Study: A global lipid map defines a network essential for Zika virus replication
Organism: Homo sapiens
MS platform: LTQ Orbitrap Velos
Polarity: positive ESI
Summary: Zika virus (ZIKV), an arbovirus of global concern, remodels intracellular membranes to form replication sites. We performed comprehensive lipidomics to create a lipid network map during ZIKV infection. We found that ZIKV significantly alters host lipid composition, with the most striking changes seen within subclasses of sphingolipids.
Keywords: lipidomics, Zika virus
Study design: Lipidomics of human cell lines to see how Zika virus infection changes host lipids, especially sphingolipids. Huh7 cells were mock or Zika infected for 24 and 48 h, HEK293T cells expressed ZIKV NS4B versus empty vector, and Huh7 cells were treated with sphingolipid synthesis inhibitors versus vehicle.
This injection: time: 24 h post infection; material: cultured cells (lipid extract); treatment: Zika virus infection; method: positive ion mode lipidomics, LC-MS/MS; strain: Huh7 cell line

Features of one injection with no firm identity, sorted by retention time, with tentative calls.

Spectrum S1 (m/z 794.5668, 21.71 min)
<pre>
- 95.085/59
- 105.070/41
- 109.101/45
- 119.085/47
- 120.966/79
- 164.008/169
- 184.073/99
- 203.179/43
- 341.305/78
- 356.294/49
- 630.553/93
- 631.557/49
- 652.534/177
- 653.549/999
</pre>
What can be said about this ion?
Best ion formula, uncertain: C45H81NO8P+. Likely class: Glycerophospholipids. This scan alone may not settle the call. Estimated probability 0.87.
Peak assignments: 653.549 C43H73O4+; 356.294 C24H38NO+; 341.305 C21H41O3+; 203.179 C15H23+; 184.073 C5H15NO4P+; 119.085 C9H11+; 109.101 C8H13+; 105.070 C8H9+; 95.085 C7H11+

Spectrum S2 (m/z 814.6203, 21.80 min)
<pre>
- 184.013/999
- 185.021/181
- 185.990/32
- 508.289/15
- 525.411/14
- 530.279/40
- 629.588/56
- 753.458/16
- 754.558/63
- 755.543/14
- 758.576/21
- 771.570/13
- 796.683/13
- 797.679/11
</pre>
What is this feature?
Best ion formula, uncertain: C46H87NO8P+. The selected precursor is its M+2 isotope peak. Estimated probability 0.51.

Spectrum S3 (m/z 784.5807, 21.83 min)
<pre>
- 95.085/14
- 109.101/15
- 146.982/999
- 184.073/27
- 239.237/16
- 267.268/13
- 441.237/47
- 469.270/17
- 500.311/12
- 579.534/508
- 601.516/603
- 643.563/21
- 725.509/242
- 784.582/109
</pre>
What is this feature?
Best ion formula, uncertain: C42H84NNaO8P+. Likely class: Glycerophospholipids. Estimated probability 0.63.
Peak assignments: 784.582 precursor; 725.509 C39H75NaO8P+ (C3H9N lost); 601.516 C37H70NaO4+; 441.237 C21H39NaO6P+; 146.982 C2H5NaO4P+

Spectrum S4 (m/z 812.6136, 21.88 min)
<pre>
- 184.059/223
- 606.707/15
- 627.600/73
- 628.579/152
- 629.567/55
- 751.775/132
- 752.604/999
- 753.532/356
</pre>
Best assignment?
Best ion formula, uncertain: C46H87NO8P+. This scan alone may not settle the call.

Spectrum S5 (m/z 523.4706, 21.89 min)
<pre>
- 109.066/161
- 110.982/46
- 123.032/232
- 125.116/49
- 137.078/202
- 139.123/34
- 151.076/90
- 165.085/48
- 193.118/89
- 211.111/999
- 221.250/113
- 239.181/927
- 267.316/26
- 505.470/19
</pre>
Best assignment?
Ion formula C33H63O4+; adduct and structure open. This scan alone may not settle the call.

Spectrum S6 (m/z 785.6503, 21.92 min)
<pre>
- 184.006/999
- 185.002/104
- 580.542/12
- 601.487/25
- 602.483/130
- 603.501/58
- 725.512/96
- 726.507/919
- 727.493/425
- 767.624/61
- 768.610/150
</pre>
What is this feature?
Likely formula C45H89N2O6P ([M+H]+, ion C45H90N2O6P+).

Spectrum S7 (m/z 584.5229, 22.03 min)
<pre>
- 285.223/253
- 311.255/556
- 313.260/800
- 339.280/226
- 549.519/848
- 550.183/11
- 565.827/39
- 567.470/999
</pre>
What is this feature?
Best ion formula, uncertain: C35H70NO5+. Some main peaks are unassigned, so the spectrum may be mixed.

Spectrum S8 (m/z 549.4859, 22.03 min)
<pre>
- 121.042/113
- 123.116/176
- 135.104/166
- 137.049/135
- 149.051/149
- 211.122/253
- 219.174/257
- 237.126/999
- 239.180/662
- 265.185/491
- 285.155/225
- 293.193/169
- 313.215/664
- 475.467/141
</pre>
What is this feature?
Ion formula C35H65O4+; adduct and structure open. This scan alone may not settle the call.

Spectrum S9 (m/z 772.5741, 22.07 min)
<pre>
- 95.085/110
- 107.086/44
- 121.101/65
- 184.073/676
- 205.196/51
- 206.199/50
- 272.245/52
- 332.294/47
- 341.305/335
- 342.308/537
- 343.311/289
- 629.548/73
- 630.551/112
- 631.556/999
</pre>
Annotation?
Best ion formula, uncertain: C43H81NO8P+. The selected precursor is its M+2 isotope peak. Estimated probability 0.78.

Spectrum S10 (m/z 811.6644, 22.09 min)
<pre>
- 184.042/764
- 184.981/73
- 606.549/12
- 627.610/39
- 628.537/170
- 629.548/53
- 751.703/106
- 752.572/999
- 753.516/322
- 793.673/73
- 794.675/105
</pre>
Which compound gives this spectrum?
Best ion formula, uncertain: C47H92N2O6P+. This scan alone may not settle the call. Some main peaks are unassigned, so the spectrum may be mixed.

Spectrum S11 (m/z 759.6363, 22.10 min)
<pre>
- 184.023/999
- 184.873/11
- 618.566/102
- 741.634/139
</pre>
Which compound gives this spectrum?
Best ion formula, uncertain: C43H88N2O6P+.

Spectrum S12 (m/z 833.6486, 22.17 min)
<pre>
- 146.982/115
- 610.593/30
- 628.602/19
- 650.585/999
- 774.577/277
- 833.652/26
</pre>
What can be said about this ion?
Probably SM 42:3;O2, C47H91N2O6P, as [M+Na]+. Estimated probability 0.82.
Peak assignments: 833.652 precursor; 774.577 C44H82NNaO6P+ (C3H9N lost); 146.982 C2H5NaO4P+

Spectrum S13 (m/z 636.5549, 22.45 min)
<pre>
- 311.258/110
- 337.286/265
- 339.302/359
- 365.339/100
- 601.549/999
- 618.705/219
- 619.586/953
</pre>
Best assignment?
Reads as inorganic or metal-containing ion. Estimated probability 0.80.

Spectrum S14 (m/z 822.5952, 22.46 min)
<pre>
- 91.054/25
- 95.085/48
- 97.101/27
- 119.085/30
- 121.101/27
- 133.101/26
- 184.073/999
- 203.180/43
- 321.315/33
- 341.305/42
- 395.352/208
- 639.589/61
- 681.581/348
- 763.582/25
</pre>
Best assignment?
Best ion formula, uncertain: C47H85NO8P+. Likely class: Glycerophospholipids. Estimated probability 0.80.
Peak assignments: 681.581 C45H77O4+; 395.352 C25H47O3+; 341.305 C21H41O3+; 203.180 C15H23+; 184.073 C5H15NO4P+; 95.085 C7H11+

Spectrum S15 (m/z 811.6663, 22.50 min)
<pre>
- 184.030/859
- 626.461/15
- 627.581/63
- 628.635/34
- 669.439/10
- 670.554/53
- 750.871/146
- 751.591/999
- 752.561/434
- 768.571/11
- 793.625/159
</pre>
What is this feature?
Best ion formula, uncertain: C45H93N2NaO6P+. This scan alone may not settle the call.

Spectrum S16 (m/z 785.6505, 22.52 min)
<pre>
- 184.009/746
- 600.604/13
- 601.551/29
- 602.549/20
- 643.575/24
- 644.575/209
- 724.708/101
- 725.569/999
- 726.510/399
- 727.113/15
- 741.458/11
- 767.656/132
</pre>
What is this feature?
Best ion formula, uncertain: C45H90N2O6P+. This scan alone may not settle the call. Some main peaks are unassigned, so the spectrum may be mixed.

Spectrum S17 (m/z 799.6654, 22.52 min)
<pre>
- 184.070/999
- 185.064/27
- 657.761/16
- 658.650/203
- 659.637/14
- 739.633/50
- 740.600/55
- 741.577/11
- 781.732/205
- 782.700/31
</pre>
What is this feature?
Best ion formula, uncertain: C46H92N2O6P+.

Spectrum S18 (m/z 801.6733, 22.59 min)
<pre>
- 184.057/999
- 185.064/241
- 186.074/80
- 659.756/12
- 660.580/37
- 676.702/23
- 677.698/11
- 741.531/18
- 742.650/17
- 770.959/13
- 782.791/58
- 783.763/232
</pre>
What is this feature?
Best ion formula, uncertain: C46H92N2O6P+. The selected precursor is its M+2 isotope peak.

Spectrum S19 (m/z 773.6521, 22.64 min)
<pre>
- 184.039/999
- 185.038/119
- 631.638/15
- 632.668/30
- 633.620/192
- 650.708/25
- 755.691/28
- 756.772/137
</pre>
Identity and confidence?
Best ion formula, uncertain: C44H90N2O6P+.

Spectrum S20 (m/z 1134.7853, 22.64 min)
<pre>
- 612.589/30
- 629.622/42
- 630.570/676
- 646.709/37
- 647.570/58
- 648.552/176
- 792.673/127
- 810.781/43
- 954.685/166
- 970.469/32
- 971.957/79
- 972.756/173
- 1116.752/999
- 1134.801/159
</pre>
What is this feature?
Best ion formula, uncertain: C60H112NO18+. This scan alone may not settle the call. Estimated probability 0.71.
Ranked candidates for C60H111NO18 [M+H]+: CCCCCCCCC=CCCCCCCCCCCCCCC(=O)NC(COC1OC(CO)C(OC2OC(CO)C(OC3OC(CO)C(O)C(O)C3O)C(O)C2O)C(O)C1O)C(O)C=CCCCCCCCCCCCCC 0.11; iGb3Cer d18:1/24:1, CCCCCCCCC=CCCCCCCCCCCCCCC(=O)NC(COC1OC(CO)C(OC2OC(CO)C(O)C(OC3OC(CO)C(O)C(O)C3O)C2O)C(O)C1O)C(O)C=CCCCCCCCCCCCCC 0.04; none of these 0.85
Peak assignments: 1116.752 C60H108O18+•; 972.756 C51H106NO15+; 954.685 C53H96NO13+; 629.622 C43H81O2+

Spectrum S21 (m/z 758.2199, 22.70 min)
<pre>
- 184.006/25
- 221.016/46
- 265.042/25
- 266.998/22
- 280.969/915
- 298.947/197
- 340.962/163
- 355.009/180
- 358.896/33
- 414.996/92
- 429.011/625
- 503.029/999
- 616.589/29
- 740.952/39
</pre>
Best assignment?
Reads as siloxane background ion. This scan alone may not settle the call. Estimated probability 0.93.

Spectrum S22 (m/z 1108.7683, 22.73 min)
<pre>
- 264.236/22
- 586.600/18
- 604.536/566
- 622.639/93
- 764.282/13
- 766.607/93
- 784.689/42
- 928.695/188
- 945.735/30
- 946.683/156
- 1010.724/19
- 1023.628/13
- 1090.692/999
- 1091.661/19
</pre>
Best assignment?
Best ion formula, uncertain: C58H110NO18+. This scan alone may not settle the call. Some main peaks are unassigned, so the spectrum may be mixed.

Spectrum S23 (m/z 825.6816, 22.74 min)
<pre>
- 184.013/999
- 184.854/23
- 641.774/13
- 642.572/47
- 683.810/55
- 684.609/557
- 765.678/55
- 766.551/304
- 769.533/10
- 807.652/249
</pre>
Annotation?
Best ion formula, uncertain: C48H94N2O6P+. This scan alone may not settle the call.

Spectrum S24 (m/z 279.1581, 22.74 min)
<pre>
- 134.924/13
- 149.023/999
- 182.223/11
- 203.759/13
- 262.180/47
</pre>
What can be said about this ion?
Likely formula C16H22O4 ([M+H]+, ion C16H23O4+). Likely class: Benzene and substituted derivatives. Estimated probability 0.77.
Ranked candidates for C16H22O4 [M+H]+: Dibutyl phthalate, CCCCOC(=O)c1ccccc1C(=O)OCCCC 0.27; Diisobutyl phthalate, CC(C)COC(=O)c1ccccc1C(=O)OCC(C)C 0.06; Octyl hydrogen phthalate, CCCCCCCCOC(=O)c1ccccc1C(=O)O 0.06; none of these 0.61
Peak assignments: 149.023 C8H5O3+

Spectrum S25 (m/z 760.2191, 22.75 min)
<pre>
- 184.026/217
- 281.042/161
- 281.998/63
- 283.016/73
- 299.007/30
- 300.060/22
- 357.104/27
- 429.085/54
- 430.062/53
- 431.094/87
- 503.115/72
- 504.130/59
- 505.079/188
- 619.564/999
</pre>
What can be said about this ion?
Reads as siloxane background ion. This scan alone may not settle the call. Estimated probability 0.93.

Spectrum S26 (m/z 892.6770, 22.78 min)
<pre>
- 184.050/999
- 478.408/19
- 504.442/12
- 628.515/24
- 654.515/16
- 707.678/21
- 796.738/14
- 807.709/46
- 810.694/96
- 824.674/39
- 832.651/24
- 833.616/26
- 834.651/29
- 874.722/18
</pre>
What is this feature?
Ion formula C52H95NO8P+; adduct and structure open. This scan alone may not settle the call.

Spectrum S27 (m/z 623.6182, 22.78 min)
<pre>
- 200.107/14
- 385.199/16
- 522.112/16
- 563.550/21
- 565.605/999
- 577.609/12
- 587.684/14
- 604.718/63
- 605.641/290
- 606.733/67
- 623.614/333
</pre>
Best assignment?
Reads as inorganic or metal-containing ion. This scan alone may not settle the call. Estimated probability 0.78.

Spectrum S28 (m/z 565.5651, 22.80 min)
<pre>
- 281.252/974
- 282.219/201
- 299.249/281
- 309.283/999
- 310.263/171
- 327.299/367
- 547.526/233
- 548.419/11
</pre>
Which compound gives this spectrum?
Ion formula C36H73N2O2+; adduct and structure open. This scan alone may not settle the call. Some main peaks are unassigned, so the spectrum may be mixed.

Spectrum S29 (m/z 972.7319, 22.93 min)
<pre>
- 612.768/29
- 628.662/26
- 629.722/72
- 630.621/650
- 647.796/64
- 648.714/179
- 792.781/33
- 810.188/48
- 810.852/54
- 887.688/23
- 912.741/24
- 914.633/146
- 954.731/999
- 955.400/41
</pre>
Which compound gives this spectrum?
Ion formula C54H102NO13+; adduct and structure open.
